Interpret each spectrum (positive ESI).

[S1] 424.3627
57.070 31 C4H9+
69.070 3
71.086 31 C5H11+
73.065 4
85.101 23 C6H13+
89.060 100
97.101 4
99.117 5 C7H15+
107.070 3
113.132 3
130.086 5
133.086 58
142.938 3
151.096 5 C6H15O4+
169.195 4
177.112 12
195.122 3
239.149 27 C10H23O6+ (loss of C12H27N)
257.247 5
383.183 13
407.336 39 C22H47O6+ (loss of NH3)
408.340 6
ID: Tentatively Laureth-5, CCCCCCCCCCCCOCCOCCOCCOCCOCCO or a related isomer (C22H46O6, [M+NH4]+). Estimated probability 0.69. Observed at 432 s.
Chance of each structure for C22H46O6 [M+NH4]+: Laureth-5, CCCCCCCCCCCCOCCOCCOCCOCCOCCO (0.69); CCCCCC(C)CCCCCOCCOCCOCCOCCOCCO (0.07); CCCCCCCCC(C)CCOCCOCCOCCOCCOCCO (0.06); CCCCCCC(C)CCCCOCCOCCOCCOCCOCCO (0.03); something else (0.15)

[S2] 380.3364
57.070 36 C4H9+
69.070 2
71.086 32 C5H11+
73.065 3
85.101 23 C6H13+
89.060 100
90.063 3
97.101 3
99.117 5 C7H15+
107.070 7 C4H11O3+
111.117 2
113.132 2
130.086 5
133.086 44
151.096 6 C6H15O4+
169.195 4
177.112 11
195.123 43 C8H19O5+ (loss of C12H27N)
196.126 2
257.248 4
363.310 51 C20H43O5+ (loss of NH3)
364.314 6
ID: Likely 3,6,9,12-Tetraoxatetracosan-1-ol, CCCCCCCCCCCCOCCOCCOCCOCCO or a close isomer (C20H42O5, [M+NH4]+). Class: Organooxygen compounds. Estimated probability 0.80. Observed at 432 s.
Chance of each structure for C20H42O5 [M+NH4]+: 3,6,9,12-Tetraoxatetracosan-1-ol, CCCCCCCCCCCCOCCOCCOCCOCCO (0.80); 2-[2-[2-[2-(3-methylundecoxy)ethoxy]ethoxy]ethoxy]ethanol, CCCCCCCCC(C)CCOCCOCCOCCOCCO (0.06); something else (0.14)

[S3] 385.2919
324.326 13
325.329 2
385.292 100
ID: The ion is C20H42NaO5+. This ion alone may not settle the call. Observed at 432 s.

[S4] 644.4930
57.070 26 C4H9+
71.086 26 C5H11+
73.065 8 C4H9O+
85.101 20 C6H13+
87.044 8 C4H7O2+
89.060 100 C4H9O2+
97.101 4
99.117 4
111.117 3
117.091 7 C6H13O2+
130.086 4
131.070 2
133.086 51 C6H13O3+
169.195 2
177.112 19 C8H17O4+
213.221 2
221.138 3
257.247 7 C16H33O2+
301.273 5 C18H37O3+
459.279 2
627.467 6 C32H67O11+ (loss of NH3)
644.494 4 C32H70NO11+ (precursor)
ID: Tentatively CCCCCCCCCCCCOCCOCCOCCOCCOCCOCCOCCOCCOCCOCCO or a related isomer (C32H66O11, [M+NH4]+). Estimated probability 0.54. Observed at 433 s.
Chance of each structure for C32H66O11 [M+NH4]+: CCCCCCCCCCCCOCCOCCOCCOCCOCCOCCOCCOCCOCCOCCO (0.54); something else (0.46)

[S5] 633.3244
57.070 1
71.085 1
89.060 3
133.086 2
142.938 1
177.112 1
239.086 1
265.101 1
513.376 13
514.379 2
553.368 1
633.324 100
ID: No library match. Formula: undetermined. Precursor loses SO3 to 553.368. Low-mass fragments fit 133.086 C6H13O3+, 89.060 C4H9O2+, 71.085 C5H11+. Observed at 434 s.

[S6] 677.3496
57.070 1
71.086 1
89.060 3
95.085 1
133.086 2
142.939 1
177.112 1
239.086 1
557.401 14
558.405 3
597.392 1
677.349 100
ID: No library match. Formula: undetermined. Low-mass fragments fit 133.086 C6H13O3+, 89.060 C4H9O2+, 71.086 C5H11+. Observed at 435 s.

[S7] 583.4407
57.070 28 C4H9+
69.070 3
71.086 27 C5H11+
73.065 8 C4H9O+
83.085 3
85.101 20 C6H13+
87.044 7 C4H7O2+
89.060 100 C4H9O2+
90.063 2
97.101 4 C7H13+
99.117 3
103.039 3
107.070 3
111.117 2
113.132 2
117.091 6 C6H13O2+
130.086 7
131.070 2
133.086 48 C6H13O3+
169.195 2
177.112 14 C8H17O4+
257.247 3
ID: Likely Polidocanol, CCCCCCCCCCCCOCCOCCOCCOCCOCCOCCOCCOCCOCCO or a close isomer (C30H62O10, [M+H]+). Estimated probability 0.86. Observed at 436 s.
Chance of each structure for C30H62O10 [M+H]+: Polidocanol, CCCCCCCCCCCCOCCOCCOCCOCCOCCOCCOCCOCCOCCO (0.86); something else (0.14)

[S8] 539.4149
57.070 30 C4H9+
69.070 2
71.086 28 C5H11+
73.065 7 C4H9O+
83.085 2
85.101 21 C6H13+
87.044 5 C4H7O2+
89.060 100 C4H9O2+
90.063 2
97.101 4
99.117 3
103.039 2
107.070 3
111.117 3
113.132 2
117.091 5 C6H13O2+
130.086 7
133.086 47 C6H13O3+
134.089 2
169.195 2
177.112 13 C8H17O4+
257.247 3
ID: Likely Octaethylene glycol monododecyl ether, CCCCCCCCCCCCOCCOCCOCCOCCOCCOCCOCCOCCO or a close isomer (C28H58O9, [M+H]+). Estimated probability 0.71. Observed at 436 s.
Chance of each structure for C28H58O9 [M+H]+: Octaethylene glycol monododecyl ether, CCCCCCCCCCCCOCCOCCOCCOCCOCCOCCOCCOCCO (0.71); something else (0.29)

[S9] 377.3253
57.070 74 C4H9+
69.070 5 C5H9+
71.086 76 C5H11+
72.089 3
83.085 3
85.101 52 C6H13+
87.044 3
89.060 100
90.063 3
97.101 3
99.117 5 C7H15+
103.039 3
107.070 9 C4H11O3+
111.117 3
113.132 5 C8H17+
130.086 7
133.086 47
151.096 8 C6H15O4+
177.112 10
195.123 56 C8H19O5+ (loss of C13H26)
196.126 3
377.326 17 C21H45O5+ (precursor)
ID: Tentatively 2-[2-[2-(2-tridecoxyethoxy)ethoxy]ethoxy]ethanol, CCCCCCCCCCCCCOCCOCCOCCOCCO or a related isomer (C21H44O5, [M+H]+). Estimated probability 0.58. Observed at 437 s.
Chance of each structure for C21H44O5 [M+H]+: 2-[2-[2-(2-tridecoxyethoxy)ethoxy]ethoxy]ethanol, CCCCCCCCCCCCCOCCOCCOCCOCCO (0.58); something else (0.42)

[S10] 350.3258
57.070 70 C4H9+
69.070 4
71.086 77 C5H11+
85.101 50 C6H13+
87.044 4 C4H7O2+
89.060 75
97.101 3
99.117 8 C7H15+
103.039 8 C4H7O3+
103.075 7 C5H11O2+
107.070 7 C4H11O3+
111.117 3
113.132 5 C8H17+
119.070 4 C5H11O3+
127.148 3
130.086 4
133.086 21
147.065 3
151.096 100 C6H15O4+ (loss of C13H29N)
152.100 4
333.300 34 C19H41O4+ (loss of NH3)
334.303 5
ID: Tentatively 2-[2-(2-tridecoxyethoxy)ethoxy]ethanol, CCCCCCCCCCCCCOCCOCCOCCO or a related isomer (C19H40O4, [M+NH4]+). Class: Organooxygen compounds. Estimated probability 0.58. Observed at 437 s.
Chance of each structure for C19H40O4 [M+NH4]+: 2-[2-(2-tridecoxyethoxy)ethoxy]ethanol, CCCCCCCCCCCCCOCCOCCOCCO (0.58); 2-[2-[2-(11-methyldodecoxy)ethoxy]ethoxy]ethanol, CC(C)CCCCCCCCCCOCCOCCOCCO (0.07); something else (0.35)

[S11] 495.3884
57.070 30 C4H9+
59.049 3
69.070 2
71.086 28 C5H11+
73.065 7 C4H9O+
83.085 2
85.101 21 C6H13+
87.044 4 C4H7O2+
89.060 100 C4H9O2+
90.063 2
97.101 4 C7H13+
99.117 3
107.070 3
111.117 2
117.091 5 C6H13O2+
130.086 6
133.086 47 C6H13O3+
169.195 2
177.112 13 C8H17O4+
257.247 3
283.175 2
327.201 3
ID: Tentatively Dodecylheptaglycol, CCCCCCCCCCCCOCCOCCOCCOCCOCCOCCOCCO or a related isomer (C26H54O8, [M+H]+). Class: Organooxygen compounds. Estimated probability 0.50. Observed at 438 s.
Chance of each structure for C26H54O8 [M+H]+: Dodecylheptaglycol, CCCCCCCCCCCCOCCOCCOCCOCCOCCOCCOCCO (0.50); something else (0.50)

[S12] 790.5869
57.070 32 C4H9+
69.070 4
71.086 36 C5H11+
73.065 8 C4H9O+
85.101 24 C6H13+
87.044 16 C4H7O2+
89.060 100 C4H9O2+
99.117 4 C7H15+
107.070 3
111.117 3
113.132 4
117.091 10 C6H13O2+
130.086 8
131.070 5 C6H11O3+
133.086 62 C6H13O3+
175.097 3
177.112 22 C8H17O4+
183.210 4 C13H27+
221.138 5 C10H21O5+
315.289 4
773.561 3
790.585 5 C39H84NO14+ (precursor)
ID: Ion C39H84NO14+, likely [M+NH4]+ of C39H80O14; structure open. Estimated probability 0.90. Observed at 439 s.
Chance of each structure for C39H80O14 [M+NH4]+: CCCCCCCCCCCCCOCCOCCOCCOCCOCCOCCOCCOCCOCCOCCOCCOCCOCCO (0.26); CC(C)CCCCCCCCCCOCCOCCOCCOCCOCCOCCOCCOCCOCCOCCOCCOCCOCCO (0.05); something else (0.69)

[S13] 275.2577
57.070 61 C4H9+
58.073 2
63.044 1
69.070 2
71.086 50 C5H11+
72.089 1
83.085 1
85.101 32 C6H13+ (loss of C10H22O3)
86.105 1
89.060 100
90.063 3
95.086 1
97.065 1
97.101 2
99.117 3
107.070 89 C4H11O3+ (loss of C12H24)
108.073 2
113.132 2
130.086 8
148.097 1
235.168 2
ID: Likely 2-(2-dodecoxyethoxy)ethanol, CCCCCCCCCCCCOCCOCCO or a close isomer (C16H34O3, [M+H]+). Class: Organooxygen compounds. Estimated probability 0.77. Observed at 440 s.
Chance of each structure for C16H34O3 [M+H]+: 2-(2-dodecoxyethoxy)ethanol, CCCCCCCCCCCCOCCOCCO (0.77); something else (0.23)

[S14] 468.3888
57.070 27 C4H9+
69.070 2
71.086 23 C5H11+
73.065 5 C4H9O+
85.101 17 C6H13+
87.044 3
89.060 100
97.101 3
99.117 3
113.132 3
117.091 3
130.086 2
133.086 48
169.195 2
177.112 15
195.123 2
257.247 7 C16H33O2+
283.175 14 C12H27O7+ (loss of C12H27N)
301.273 3
427.209 7
451.363 23 C24H51O7+ (loss of NH3)
452.366 3
ID: Tentatively Hexaethylene glycol monododecyl ether, CCCCCCCCCCCCOCCOCCOCCOCCOCCOCCO or a related isomer (C24H50O7, [M+NH4]+). Class: Organooxygen compounds. Estimated probability 0.57. Observed at 441 s.
Chance of each structure for C24H50O7 [M+NH4]+: Hexaethylene glycol monododecyl ether, CCCCCCCCCCCCOCCOCCOCCOCCOCCOCCO (0.57); something else (0.43)

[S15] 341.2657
55.054 1 C4H7+
57.070 1 C4H9+
60.045 5
67.054 1 C5H7+
69.070 2 C5H9+
81.070 1 C6H9+
83.085 2 C6H11+
95.085 2 C7H11+
97.101 2 C7H13+
109.101 1 C8H13+
111.117 1 C8H15+
121.101 1 C9H13+
133.101 1 C10H13+
142.159 1
245.226 1 C18H29+ (loss of H9NaO4)
263.237 1 C18H31O+ (loss of H7NaO3)
280.264 2
281.267 1
298.274 4
299.277 1
322.272 1
341.265 100 C18H38NaO4+ (precursor)
ID: The ion is C18H38NaO4+. Class: Organooxygen compounds. This ion alone may not settle the call. Estimated probability 0.98. Observed at 443 s.

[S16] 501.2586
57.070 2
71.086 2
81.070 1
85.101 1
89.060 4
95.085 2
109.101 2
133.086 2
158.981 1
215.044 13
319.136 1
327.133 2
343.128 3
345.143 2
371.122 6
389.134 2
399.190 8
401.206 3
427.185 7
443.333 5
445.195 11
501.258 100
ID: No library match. Tentative formulas, best first: C27H37N2O7+, score 0.37. Precursor loses C4H8 to 445.195. Low-mass fragments fit 133.086 C6H13O3+, 109.101 C8H13+, 95.085 C7H11+, 89.060 C4H9O2+, 85.101 C6H13+, 81.070 C6H9+, 71.086 C5H11+, 57.070 C4H9+. Observed at 444 s.

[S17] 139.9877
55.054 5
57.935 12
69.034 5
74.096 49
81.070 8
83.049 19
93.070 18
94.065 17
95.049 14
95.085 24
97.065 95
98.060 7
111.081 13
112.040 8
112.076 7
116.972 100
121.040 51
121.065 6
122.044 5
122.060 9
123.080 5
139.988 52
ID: Likely inorganic or metal-containing ion. A better scan would help confirm this. Estimated probability 0.78. Observed at 444 s.

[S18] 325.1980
186.222 1
269.136 2 C12H22NaO5+ (loss of C4H8)
325.198 100 C16H30NaO5+ (precursor)
ID: Ion formula probably C16H30NaO5+. Estimated probability 0.78. Observed at 445 s.

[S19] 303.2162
57.070 8 C4H9+
71.013 13 C3H3O2+
89.023 100 C3H5O3+
90.027 2
113.060 3
145.086 33 C7H13O3+ (loss of C9H18O2)
146.089 1
ID: [M+H]+ of C16H30O5; best candidate, uncertain: dibutyl 2-butoxybutanedioate, CCCCOC(=O)CC(OCCCC)C(=O)OCCCC. Estimated probability 0.60. Observed at 445 s.
Chance of each structure for C16H30O5 [M+H]+: dibutyl 2-butoxybutanedioate, CCCCOC(=O)CC(OCCCC)C(=O)OCCCC (0.60); bis(2-methylpropyl) 2-(2-methylpropoxy)butanedioate, CC(C)COC(=O)CC(OCC(C)C)C(=O)OCC(C)C (0.09); something else (0.31)

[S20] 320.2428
57.070 27 C4H9+
58.073 1
71.013 10 C3H3O2+
71.085 16 C5H11+
72.089 1
85.101 10 C6H13+
89.023 100 C3H5O3+
89.060 55 C4H9O2+
90.027 1
90.063 3
99.117 1
107.070 4 C4H11O3+
130.086 4
133.086 9 C6H13O3+ (loss of C10H21NO2)
134.089 1
145.086 57 C7H13O3+ (loss of C9H21NO2)
146.089 3
151.096 17 C6H15O4+ (loss of C10H19NO)
152.100 2
201.148 1
303.217 2
ID: [M+NH4]+ of C16H30O5; best candidate, uncertain: dibutyl 2-butoxybutanedioate, CCCCOC(=O)CC(OCCCC)C(=O)OCCCC. Estimated probability 0.51. Observed at 445 s.
Chance of each structure for C16H30O5 [M+NH4]+: dibutyl 2-butoxybutanedioate, CCCCOC(=O)CC(OCCCC)C(=O)OCCCC (0.51); bis(2-methylpropyl) 2-(2-methylpropoxy)butanedioate, CC(C)COC(=O)CC(OCC(C)C)C(=O)OCC(C)C (0.15); bis(2-methylpropyl) 2-butoxybutanedioate, CCCCOC(CC(=O)OCC(C)C)C(=O)OCC(C)C (0.04); something else (0.30)

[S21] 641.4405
57.070 41 C4H9+
69.070 21 C5H9+
71.086 56 C5H11+
81.070 27 C6H9+
83.085 20 C6H11+
85.101 26 C6H13+
89.060 100
95.085 41 C7H11+
107.085 32 C8H11+
109.101 34 C8H13+
133.086 59
137.132 41 C10H17+
155.143 47 C10H19O+
215.143 19 C15H19O+
227.200 20 C14H27O2+
229.158 30 C16H21O+
241.158 21 C17H21O+
253.195 31 C19H25+
435.325 45 C30H43O2+
453.336 47 C30H45O3+ (loss of C9H16O4)
623.430 45 C39H59O6+ (loss of H2O)
641.444 49 C39H61O7+ (precursor)
ID: Ion formula probably C39H61O7+. A better scan would help confirm this. Estimated probability 0.85. Observed at 445 s.

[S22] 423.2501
57.070 2
89.060 1
134.984 2
152.995 15 C3H6O5P+
162.979 19 C4H4O5P+
180.990 100 C4H6O6P+
181.993 3
199.000 5 C4H8O7P+
222.016 5
237.052 16 C8H14O6P+ (loss of C12H26O)
255.063 2
293.115 5 C12H22O6P+ (loss of C8H18O)
311.125 5 C12H24O7P+ (loss of C8H16)
349.177 1
367.188 3
ID: [M+H]+ of C20H39O7P, probably dibutyl 2-dibutoxyphosphorylbutanedioate, CCCCOC(=O)CC(C(=O)OCCCC)P(=O)(OCCCC)OCCCC. Estimated probability 0.75. Observed at 447 s.
Chance of each structure for C20H39O7P [M+H]+: dibutyl 2-dibutoxyphosphorylbutanedioate, CCCCOC(=O)CC(C(=O)OCCCC)P(=O)(OCCCC)OCCCC (0.75); something else (0.25)

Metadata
Source given for the study: built environment
Acquired on: Q Exactive
Preparation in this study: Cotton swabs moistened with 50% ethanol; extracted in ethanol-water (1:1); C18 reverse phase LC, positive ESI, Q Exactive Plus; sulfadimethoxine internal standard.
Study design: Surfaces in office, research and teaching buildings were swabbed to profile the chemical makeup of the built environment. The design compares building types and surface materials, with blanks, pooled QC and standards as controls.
Surface location: couch_Rarmrest
Setting: office building
Method: C18 positive ESI Q Exactive Plus
Material: cloth surface swab
Extract: 50% ethanol
Data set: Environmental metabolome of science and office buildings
Keywords: built environment
